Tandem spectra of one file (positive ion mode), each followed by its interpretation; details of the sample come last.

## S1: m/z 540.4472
540.4472 <999> C28H62NO8+ precursor / 327.2018 <474> C14H31O8+ / 133.0860 <117> / 523.4208 <109> C28H59O8+ / 531.2759 <71> / 177.1118 <63> / 524.3705 <49> / 89.0608 <40> / 283.1729 <20> / 221.1381 <19> / 239.1491 <17> / 538.7318 <8> / 397.2010 <6> / 531.3754 <6> / 309.1924 <5> / 411.1819 <5>
Annotation: Likely formula C28H58O8 ([M+NH4]+, ion C28H62NO8+). Confidence 0.86. Elutes at 2.4 min.
Possible structures for C28H58O8 [M+NH4]+ (probability): 0.26 CCCCCCCCCCCCCCOCCOCCOCCOCCOCCOCCOCCO | 0.06 CCCCCCCCCCCCC(C)OCCOCCOCCOCCOCCOCCOCCO (in silico) | 0.68 something else

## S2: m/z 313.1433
149.0224 <999> C8H5O3+ / 91.0544 <546> C7H7+ / 235.1654 <451> / 205.0876 <204> / 220.1248 <179> C17H16+• / 179.1065 <106> C11H15O2+ / 205.1004 <100> C16H13+ / 155.0738 <42> / 189.0768 <39> / 121.1061 <33> / 299.2663 <26> / 121.0354 <25> / 235.0712 <23> / 59.0610 <20> / 65.0424 <18> / 139.0771 <18> / 219.1127 <17> / 219.1266 <17> / 121.0263 <14> / 161.0491 <14> / 57.0690 <14> / 123.0813 <12> / 239.0845 <12> / 91.0173 <11> / 218.1050 <11>
Annotation: Tentatively Benzyl butyl phthalate, CCCCOC(=O)c1ccccc1C(=O)OCc1ccccc1 or a related isomer (C19H20O4, [M+H]+). Likely class: Benzene and substituted derivatives. A better scan would help confirm this. Confidence 0.63. Elutes at 2.4 min.
Possible structures for C19H20O4 [M+H]+ (probability): 0.46 Benzyl butyl phthalate, CCCCOC(=O)c1ccccc1C(=O)OCc1ccccc1 | 0.09 Neopentyl glycol dibenzoate, CC(C)(COC(=O)c1ccccc1)COC(=O)c1ccccc1 | 0.45 something else

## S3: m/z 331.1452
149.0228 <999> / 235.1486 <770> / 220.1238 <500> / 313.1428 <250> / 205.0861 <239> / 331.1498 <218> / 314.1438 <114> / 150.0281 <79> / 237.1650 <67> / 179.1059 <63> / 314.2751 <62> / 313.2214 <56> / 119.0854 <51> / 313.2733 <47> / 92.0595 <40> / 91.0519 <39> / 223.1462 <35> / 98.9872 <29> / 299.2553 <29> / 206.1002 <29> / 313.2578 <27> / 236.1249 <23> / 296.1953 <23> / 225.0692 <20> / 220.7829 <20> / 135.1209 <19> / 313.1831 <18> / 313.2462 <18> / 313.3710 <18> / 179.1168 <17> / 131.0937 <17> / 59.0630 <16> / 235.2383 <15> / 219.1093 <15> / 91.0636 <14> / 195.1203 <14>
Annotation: Ranked ion formulas (unconfirmed): C18H20FN2O3+, score 0.25. Fragments with one fitting formula: 119.0854 C9H11+. Elutes at 2.4 min.

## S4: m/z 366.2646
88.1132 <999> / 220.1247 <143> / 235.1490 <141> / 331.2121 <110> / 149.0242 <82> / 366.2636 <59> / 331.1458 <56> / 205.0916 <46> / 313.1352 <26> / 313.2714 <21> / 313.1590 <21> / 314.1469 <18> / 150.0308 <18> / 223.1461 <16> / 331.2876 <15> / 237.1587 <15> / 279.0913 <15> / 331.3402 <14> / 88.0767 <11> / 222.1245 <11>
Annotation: Best ion formula, uncertain: C21H36NO4+. Possibly formed in the source. Elutes at 2.4 min.

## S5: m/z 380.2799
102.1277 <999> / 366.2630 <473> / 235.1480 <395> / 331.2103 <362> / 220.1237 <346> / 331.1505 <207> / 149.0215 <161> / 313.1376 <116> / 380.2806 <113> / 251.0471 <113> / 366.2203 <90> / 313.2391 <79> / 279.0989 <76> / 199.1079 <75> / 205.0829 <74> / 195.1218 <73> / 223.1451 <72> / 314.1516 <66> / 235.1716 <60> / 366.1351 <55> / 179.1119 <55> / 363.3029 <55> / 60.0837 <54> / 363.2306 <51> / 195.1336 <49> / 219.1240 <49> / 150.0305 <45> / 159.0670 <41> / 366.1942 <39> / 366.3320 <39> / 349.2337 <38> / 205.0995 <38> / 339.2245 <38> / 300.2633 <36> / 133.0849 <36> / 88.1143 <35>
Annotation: Best ion formula, uncertain: C22H38NO4+. Elutes at 2.4 min.

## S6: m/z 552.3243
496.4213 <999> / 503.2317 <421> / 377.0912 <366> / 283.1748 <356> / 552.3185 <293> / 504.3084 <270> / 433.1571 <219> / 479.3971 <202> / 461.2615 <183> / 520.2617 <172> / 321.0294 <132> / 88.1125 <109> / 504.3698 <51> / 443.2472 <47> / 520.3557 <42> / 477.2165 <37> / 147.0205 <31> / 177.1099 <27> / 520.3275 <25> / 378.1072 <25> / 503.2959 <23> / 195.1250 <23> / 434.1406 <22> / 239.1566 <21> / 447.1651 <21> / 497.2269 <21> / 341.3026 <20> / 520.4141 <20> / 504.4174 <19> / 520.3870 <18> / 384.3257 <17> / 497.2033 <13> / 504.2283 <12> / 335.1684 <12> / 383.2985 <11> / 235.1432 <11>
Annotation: Losses from the precursor: C3H9NO2 to 461.2615. Fragments with one fitting formula: 88.1125 C5H14N+. Elutes at 2.5 min.

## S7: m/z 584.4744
219.1746 <999> C15H23O+ / 220.1775 <329> / 584.4701 <150> C30H66NO9+ precursor / 567.4495 <28> / 203.1424 <21> / 371.2296 <20> / 163.1111 <17> / 133.0867 <11>
Annotation: Best ion formula, uncertain: C30H66NO9+. A better scan would help confirm this. Confidence 0.67. Elutes at 2.5 min.
Possible structures for C30H62O9 [M+NH4]+ (probability): 0.26 CCCCCCCCCCCCCCOCCOCCOCCOCCOCCOCCOCCOCCO | 0.03 CCCCCCCCCCCCC(C)OCCOCCOCCOCCOCCOCCOCCOCCO (in silico) | 0.71 something else

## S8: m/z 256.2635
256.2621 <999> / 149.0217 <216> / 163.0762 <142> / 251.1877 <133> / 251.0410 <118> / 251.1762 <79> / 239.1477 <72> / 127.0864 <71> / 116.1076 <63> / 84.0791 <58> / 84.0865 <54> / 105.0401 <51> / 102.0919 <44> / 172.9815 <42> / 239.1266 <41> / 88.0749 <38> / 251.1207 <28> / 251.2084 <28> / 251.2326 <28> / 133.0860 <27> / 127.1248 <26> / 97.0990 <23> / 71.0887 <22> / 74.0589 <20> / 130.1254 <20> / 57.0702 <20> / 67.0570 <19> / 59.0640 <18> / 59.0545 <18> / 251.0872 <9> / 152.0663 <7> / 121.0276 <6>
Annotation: Best ion formula, uncertain: C16H34NO+. Elutes at 2.5 min.

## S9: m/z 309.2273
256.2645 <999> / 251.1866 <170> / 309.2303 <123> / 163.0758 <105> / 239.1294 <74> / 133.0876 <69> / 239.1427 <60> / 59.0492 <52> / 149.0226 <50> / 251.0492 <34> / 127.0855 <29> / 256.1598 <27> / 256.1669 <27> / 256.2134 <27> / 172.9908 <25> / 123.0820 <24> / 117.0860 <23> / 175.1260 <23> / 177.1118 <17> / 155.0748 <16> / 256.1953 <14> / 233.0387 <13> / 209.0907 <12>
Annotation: Best ion formula, uncertain: C15H33O6+. The call may need more than this one scan. Much of the strong signal is not assigned to this ion. Elutes at 2.5 min.

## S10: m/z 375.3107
357.2984 <999> C21H41O4+ / 256.2633 <720> / 317.1203 <260> / 375.3063 <236> C21H43O5+ precursor / 309.1700 <90> / 71.0499 <86> C4H7O+ / 327.2251 <72> / 309.2434 <70> C19H33O3+ / 251.1937 <67> / 163.0735 <62> / 71.0876 <57> / 317.1797 <55> / 317.3155 <55> / 309.2190 <55> / 317.2379 <51> / 292.9878 <49> / 57.0724 <49> / 317.1994 <47> / 227.0788 <47> / 300.2620 <46> / 239.2333 <45> / 256.1310 <43> / 149.0245 <41> / 315.2233 <39> / 274.9743 <37> / 137.0839 <36> / 137.1299 <36> / 81.0725 <35> / 292.9742 <34> / 85.0989 <33> / 309.1944 <31> / 119.0734 <28> / 239.1259 <27> / 175.1409 <24> / 173.0848 <23> / 256.1806 <21>
Annotation: Best ion formula, uncertain: C21H43O5+. Confidence 0.59. Elutes at 2.5 min.

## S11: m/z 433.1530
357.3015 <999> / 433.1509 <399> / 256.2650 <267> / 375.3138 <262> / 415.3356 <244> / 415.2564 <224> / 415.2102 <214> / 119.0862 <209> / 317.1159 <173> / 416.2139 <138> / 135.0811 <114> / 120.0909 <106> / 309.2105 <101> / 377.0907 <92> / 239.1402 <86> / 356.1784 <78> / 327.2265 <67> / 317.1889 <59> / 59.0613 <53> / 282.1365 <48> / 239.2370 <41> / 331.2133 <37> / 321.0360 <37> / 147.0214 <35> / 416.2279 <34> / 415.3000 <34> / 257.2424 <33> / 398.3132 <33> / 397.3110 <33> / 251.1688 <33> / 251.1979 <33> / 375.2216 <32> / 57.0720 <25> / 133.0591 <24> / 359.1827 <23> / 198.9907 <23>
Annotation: Fragments with one fitting formula: 135.0811 C9H11O+, 119.0862 C9H11+, 59.0613 C2H7N2+. Elutes at 2.5 min.

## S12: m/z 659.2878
659.2861 <999> C33H50NaO8P2+ precursor / 581.2421 <266> / 637.3052 <126> / 525.1805 <115> / 393.0861 <35> / 337.0241 <28> / 469.1180 <25> C21H27O8P2+ / 657.1813 <9>
Annotation: Best ion formula, uncertain: C33H50NaO8P2+. Confidence 0.66. Elutes at 2.5 min.
Possible structures for C33H50O8P2 [M+Na]+ (probability): 0.48 CC(C)(C)c1ccc(OP2(=O)OCC3(CO2)COP(=O)(Oc2ccc(C(C)(C)C)cc2C(C)(C)C)OC3)c(C(C)(C)C)c1 | 0.52 something else

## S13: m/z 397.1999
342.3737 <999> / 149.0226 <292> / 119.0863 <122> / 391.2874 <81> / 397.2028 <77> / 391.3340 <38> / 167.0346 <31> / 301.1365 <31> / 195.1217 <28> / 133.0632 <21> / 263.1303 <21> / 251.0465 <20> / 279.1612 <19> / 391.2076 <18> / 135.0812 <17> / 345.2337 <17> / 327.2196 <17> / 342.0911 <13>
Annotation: Best ion formula, uncertain: C24H29O5+. The call may need more than this one scan. Much of the strong signal is not assigned to this ion. Elutes at 2.5 min.

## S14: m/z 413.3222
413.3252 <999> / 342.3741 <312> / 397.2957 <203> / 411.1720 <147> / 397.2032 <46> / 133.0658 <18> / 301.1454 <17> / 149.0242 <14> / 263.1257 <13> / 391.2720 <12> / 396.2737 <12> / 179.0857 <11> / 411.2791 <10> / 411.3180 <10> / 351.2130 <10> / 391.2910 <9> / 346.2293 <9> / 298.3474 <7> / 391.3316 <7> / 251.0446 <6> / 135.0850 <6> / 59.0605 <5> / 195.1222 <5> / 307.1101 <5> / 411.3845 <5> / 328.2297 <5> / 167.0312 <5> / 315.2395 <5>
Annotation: Best ion formula, uncertain: C22H46NaO5+. Another ion of the same compound would help confirm this. Elutes at 2.5 min.

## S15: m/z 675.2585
675.2620 <999> C33H50KO8P2+ precursor / 413.3255 <248> C24H45O5+ / 482.3240 <140> / 341.3052 <93> C21H41O3+ / 381.3011 <60> C23H41O4+ / 518.3643 <54> / 159.0641 <40> C7H11O4+ / 397.2895 <32> C30H37+ / 464.3124 <31> / 342.3732 <30> / 483.3677 <24> / 441.3240 <16> / 411.1655 <14> / 637.3023 <12> / 482.4211 <8> / 421.2637 <8> / 413.2695 <7> / 310.3167 <7> / 283.1843 <7> / 397.2028 <6> / 501.3598 <6> / 313.2774 <5> / 673.1208 <5> / 411.1857 <5>
Annotation: Best ion formula, uncertain: C33H50KO8P2+. Another ion of the same compound would help confirm this. Confidence 0.52. Elutes at 2.5 min.

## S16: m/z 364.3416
151.0960 <999> C6H15O4+ / 347.3161 <199> C20H43O4+ / 285.2204 <172> / 364.3424 <154> C20H46NO4+ precursor / 89.0599 <147> / 175.1472 <144> C13H19+ / 133.0856 <107> / 161.0951 <106> / 267.2124 <40> / 147.1167 <38> / 145.1020 <36> / 211.1500 <26> / 197.1333 <25> / 193.1570 <24> / 173.1336 <24> / 159.1155 <24> / 270.2789 <22> / 282.2819 <22> / 119.0856 <20> / 146.0720 <19> / 185.1329 <19> / 155.0849 <18> / 183.1175 <17> / 157.0999 <17> / 131.0853 <17> / 169.1000 <17> / 161.1310 <15> / 177.1652 <15> / 182.1080 <12> / 199.1475 <12> / 167.0846 <12> / 171.1175 <11> / 203.1764 <11> / 237.1655 <11> / 143.0822 <10> / 142.0756 <10>
Annotation: Tentatively 2-[2-(2-tetradecoxyethoxy)ethoxy]ethanol, CCCCCCCCCCCCCCOCCOCCOCCO or a related isomer (C20H42O4, [M+NH4]+). A better scan would help confirm this. Confidence 0.64. Elutes at 2.7 min.
Possible structures for C20H42O4 [M+NH4]+ (probability): 0.64 2-[2-(2-tetradecoxyethoxy)ethoxy]ethanol, CCCCCCCCCCCCCCOCCOCCOCCO | 0.36 something else

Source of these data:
Run type: pooled QC
Method: QTOF positive mode
Dataset: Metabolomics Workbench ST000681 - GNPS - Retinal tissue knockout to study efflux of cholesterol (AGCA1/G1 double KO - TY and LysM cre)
